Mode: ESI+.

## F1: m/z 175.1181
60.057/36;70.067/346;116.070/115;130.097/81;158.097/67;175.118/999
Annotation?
The ion is C6H15N4O2+. A better scan would help confirm this. Eluted at 6.6 min.

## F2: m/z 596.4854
207.100/175 "C12H15O3+";225.113/147 "C12H17O4+";253.106/49 "C13H17O5+";291.158/42 "C17H23O4+";309.168/217 "C17H25O5+";421.330/35 "C26H45O4+";
477.391/61 "C30H53O4+";519.146/59;523.396/115 "C31H55O6+";533.464/44;561.451/160 "C35H61O5+";579.462/255 "C35H63O6+";
579.510/36;596.491/999 "C35H66NO6+ (precursor)"
Best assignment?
Ion formula probably C35H66NO6+. Confidence 0.66. Eluted at 6.8 min.

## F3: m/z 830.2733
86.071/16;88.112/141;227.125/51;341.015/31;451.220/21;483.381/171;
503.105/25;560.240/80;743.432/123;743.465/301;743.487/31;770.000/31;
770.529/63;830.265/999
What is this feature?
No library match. No confident formula. Small ions: 88.112 C5H14N+, 86.071 C3H8N3+. Eluted at 6.9 min.

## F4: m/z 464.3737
71.089/15;74.097/627 "C4H12N+";88.114/27;102.128/29 "C6H16N+";149.026/14;209.029/58;
341.022/81;382.400/112;417.320/47;447.135/49;464.376/999 "C28H50NO4+ (precursor)"
Annotation?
Ion formula probably C28H50NO4+. Class: Steroids and steroid derivatives. Confidence 0.76. Eluted at 7.0 min.

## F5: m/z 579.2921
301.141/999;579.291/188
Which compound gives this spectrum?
Ion formula probably C32H44NaO8+. Confidence 0.64. Eluted at 7.0 min.

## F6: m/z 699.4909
120.968/14 "C2H2O4P+";253.239/8;421.315/6;421.329/12;574.534/10;579.537/147;
601.513/235 "C37H70NaO4+";699.493/999 "C37H73NaO8P+ (precursor)"
Which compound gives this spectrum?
C37H73NaO8P+; most likely C37H73O8P as [M+Na]+. No structure assigned. A better scan would help confirm this. Confidence 0.74. Eluted at 7.1 min.

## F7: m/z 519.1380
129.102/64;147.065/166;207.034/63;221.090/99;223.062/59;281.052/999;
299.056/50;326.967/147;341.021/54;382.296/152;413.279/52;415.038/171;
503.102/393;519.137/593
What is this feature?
Likely siloxane background ion. Confidence 0.95. Eluted at 7.2 min.

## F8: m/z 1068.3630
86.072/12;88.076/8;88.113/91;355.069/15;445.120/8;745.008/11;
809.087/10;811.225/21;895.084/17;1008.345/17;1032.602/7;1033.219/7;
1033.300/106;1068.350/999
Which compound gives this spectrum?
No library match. No confident formula. Losses from the precursor: C2H4O2 to 1008.345. Small ions: 88.113 C5H14N+, 88.076 C4H10NO+. Eluted at 7.3 min.

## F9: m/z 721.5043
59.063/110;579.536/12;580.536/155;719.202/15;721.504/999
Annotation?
Ion formula probably C44H70N2O4P+. Another ion of the same compound would help confirm this. Eluted at 7.6 min.

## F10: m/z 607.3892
251.041/11;327.082/32;383.136/93;439.201/109 "C26H32O4P+";439.217/42;495.264/492 "C30H40O4P+";
551.327/413 "C34H48O4P+";607.386/999 "C38H56O4P+ (precursor)"
Best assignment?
C38H56O4P+; most likely C38H55O4P as [M+H]+. No structure assigned. Confidence 0.86. Eluted at 7.6 min.
Ranked candidates for C38H55O4P [M+H]+: 16% CC(C)(C)c1ccc(OP(=O)(Oc2ccc(C(C)(C)C)cc2C(C)(C)C)Oc2ccc(C(C)(C)C)cc2C(C)(C)C)cc1 (in silico); 4% (2-tert-butylphenyl) bis(2,4-ditert-butylphenyl) phosphate, CC(C)(C)c1ccc(OP(=O)(Oc2ccccc2C(C)(C)C)Oc2ccc(C(C)(C)C)cc2C(C)(C)C)c(C(C)(C)C)c1; 80% not listed

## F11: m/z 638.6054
283.262/121 "C18H35O2+";308.258/13 "C19H34NO2+";311.293/143 "C20H39O2+";578.513/8;638.603/999 "C40H80NO4+ (precursor)"
Annotation?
Ion formula probably C40H80NO4+. A better scan would help confirm this. Confidence 0.81. Eluted at 7.8 min.

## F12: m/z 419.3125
71.089/93;85.104/196;127.142/48;149.022/999 "C8H5O3+";275.164/206 "C17H23O3+";293.168/98;
293.194/49;400.994/57
What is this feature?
Ion formula probably C26H43O4+. Class: Benzene and substituted derivatives. A better scan would help confirm this. Confidence 0.82. Eluted at 7.8 min.
Ranked candidates for C26H42O4 [M+H]+: 30% Diisononyl phthalate, CC(C)CCCCCCOC(=O)c1ccccc1C(=O)OCCCCCCC(C)C; 70% not listed

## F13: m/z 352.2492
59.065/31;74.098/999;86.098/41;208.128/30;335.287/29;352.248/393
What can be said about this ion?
Ion formula probably C20H34NO4+. A better scan would help confirm this. Eluted at 7.9 min.

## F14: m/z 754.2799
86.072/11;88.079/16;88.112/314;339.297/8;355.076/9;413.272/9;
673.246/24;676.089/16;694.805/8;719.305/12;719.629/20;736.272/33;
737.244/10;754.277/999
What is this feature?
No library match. Ranked ion formulas (unconfirmed): C37H44N3O14+ (score 0.31, explains 63%); C42H44NO12+ (score 0.28, explains 63%). Losses from the precursor: H2O to 736.272. Small ions: 88.112 C5H14N+. Eluted at 8.1 min.

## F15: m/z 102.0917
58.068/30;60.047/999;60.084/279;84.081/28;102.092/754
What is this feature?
Ion formula probably C5H12NO+. Eluted at 8.3 min.

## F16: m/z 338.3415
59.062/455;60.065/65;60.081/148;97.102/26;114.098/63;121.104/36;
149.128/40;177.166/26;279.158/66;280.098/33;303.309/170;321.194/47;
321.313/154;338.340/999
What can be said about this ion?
Ion formula probably C22H44NO+. This spectrum alone may not be enough to confirm it. Eluted at 8.3 min.

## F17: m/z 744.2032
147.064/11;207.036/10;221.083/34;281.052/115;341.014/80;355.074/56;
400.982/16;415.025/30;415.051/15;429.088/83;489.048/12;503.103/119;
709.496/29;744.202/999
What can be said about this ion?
Likely siloxane background ion. Confidence 0.95. Eluted at 8.4 min.

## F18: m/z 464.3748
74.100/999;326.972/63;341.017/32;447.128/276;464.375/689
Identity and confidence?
Ion formula probably C28H50NO4+. A better scan would help confirm this. Eluted at 8.5 min.

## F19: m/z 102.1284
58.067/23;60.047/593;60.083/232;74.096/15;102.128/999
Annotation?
Ion formula probably C6H16N+. Eluted at 8.7 min.

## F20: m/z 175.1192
70.065/411 "C4H8N+";119.085/26;130.096/27;158.091/118 "C6H12N3O2+";175.118/999 "C6H15N4O2+ (precursor)"
Best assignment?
Tentatively Arginine, NC(N)=NCCCC(N)C(=O)O (C6H14N4O2, [M+H]+). Confidence 0.66. Eluted at 8.8 min.
Ranked candidates for C6H14N4O2 [M+H]+: 66% Arginine, NC(N)=NCCCC(N)C(=O)O; 34% not listed

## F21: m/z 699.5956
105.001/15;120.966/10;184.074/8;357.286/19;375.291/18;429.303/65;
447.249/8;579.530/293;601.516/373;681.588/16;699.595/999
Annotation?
Likely inorganic or metal-containing ion. Confidence 0.80. Eluted at 9.1 min.

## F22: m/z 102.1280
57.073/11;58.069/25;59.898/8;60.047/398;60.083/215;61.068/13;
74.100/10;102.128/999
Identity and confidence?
Ion formula probably C6H16N+. Eluted at 9.1 min.

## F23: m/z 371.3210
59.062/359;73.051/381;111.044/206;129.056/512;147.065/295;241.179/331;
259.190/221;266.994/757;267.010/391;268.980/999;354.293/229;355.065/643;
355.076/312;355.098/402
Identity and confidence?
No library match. No confident formula. Losses from the precursor: NH3 to 354.293. Small ions: 111.044 C6H7O2+. Eluted at 9.1 min.

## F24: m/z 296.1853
121.028/35;149.023/999 "C8H5O3+";205.085/182;279.159/221 "C16H23O4+"
Annotation?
[M+NH4]+ of C16H22O4; probably Dibutyl phthalate, CCCCOC(=O)c1ccccc1C(=O)OCCCC or a near isomer. Class: Benzene and substituted derivatives. Confidence 0.90. Eluted at 9.2 min.
Ranked candidates for C16H22O4 [M+NH4]+: 45% Dibutyl phthalate, CCCCOC(=O)c1ccccc1C(=O)OCCCC; 3% Diisobutyl phthalate, CC(C)COC(=O)c1ccccc1C(=O)OCC(C)C; 52% not listed

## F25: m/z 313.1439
65.043/22;91.055/906 "C7H7+";121.031/24;149.022/999 "C8H5O3+";205.083/325;239.068/50 "C15H11O3+";
253.046/25;281.215/26;295.208/27;296.178/46;313.145/622 "C19H21O4+ (precursor)"
Which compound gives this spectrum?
[M+H]+ of C19H20O4; probably Benzyl butyl phthalate, CCCCOC(=O)c1ccccc1C(=O)OCc1ccccc1 or a near isomer. Class: Benzene and substituted derivatives. Confidence 0.81. Eluted at 9.5 min.
Ranked candidates for C19H20O4 [M+H]+: 45% Benzyl butyl phthalate, CCCCOC(=O)c1ccccc1C(=O)OCc1ccccc1; 55% not listed

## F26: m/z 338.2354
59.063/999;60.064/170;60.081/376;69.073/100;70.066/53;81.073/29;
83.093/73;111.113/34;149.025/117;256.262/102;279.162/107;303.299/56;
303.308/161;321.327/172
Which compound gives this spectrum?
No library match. No confident formula. Losses from the precursor: C3H9N to 279.162. Small ions: 60.081 C3H10N+. Eluted at 9.6 min.

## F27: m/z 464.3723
74.097/411 "C4H12N+";149.020/93;343.005/75;343.023/37;447.127/43;464.370/999 "C28H50NO4+ (precursor)"
Which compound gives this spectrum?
Ion formula probably C28H50NO4+. Confidence 0.81. Eluted at 9.6 min.

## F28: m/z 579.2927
301.139/999 "C16H22NaO4+";579.290/193 "C32H44NaO8+ (precursor)"
Identity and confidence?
Ion formula probably C32H44NaO8+. A better scan would help confirm this. Confidence 0.80. Eluted at 9.6 min.

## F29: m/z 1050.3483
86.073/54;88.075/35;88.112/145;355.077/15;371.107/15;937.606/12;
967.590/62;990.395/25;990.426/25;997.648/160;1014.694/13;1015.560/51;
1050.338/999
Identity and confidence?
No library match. No confident formula. Small ions: 88.112 C5H14N+, 88.075 C4H10NO+. Eluted at 9.6 min.

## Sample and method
This injection: method: QTOF positive mode; run type: standard; material: lipid standards
Title: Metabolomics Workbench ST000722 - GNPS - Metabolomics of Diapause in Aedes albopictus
